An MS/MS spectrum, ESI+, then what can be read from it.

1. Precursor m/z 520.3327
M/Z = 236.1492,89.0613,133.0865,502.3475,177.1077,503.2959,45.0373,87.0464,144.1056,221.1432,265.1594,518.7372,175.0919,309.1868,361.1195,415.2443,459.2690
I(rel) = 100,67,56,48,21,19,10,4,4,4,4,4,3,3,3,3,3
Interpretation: Ion formula probably C22H50NO12+. Confidence 0.77. tR 110 s.
Annotated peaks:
- 89.0613 C4H9O2+
- 133.0865 C6H13O3+
- 236.1492 C10H22NO5+
- 265.1594 C19H21O+

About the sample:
Organism: Haliotis discus hannai
Mass spectrometer: ABI Sciex 5600 TripleTOF
Acclimation: 30 °C for 62 days
Material: hepatopancreas
Method: positive ion mode, HILIC
Treatment: 31 °C acute heat for 3 hours
Sample: chromatography: HILIC; Acquity UPLC BEH Amide (100 x 2.1mm, 1.7µm); heat exposure: group H exposure to 31°C for 3hours
Dataset: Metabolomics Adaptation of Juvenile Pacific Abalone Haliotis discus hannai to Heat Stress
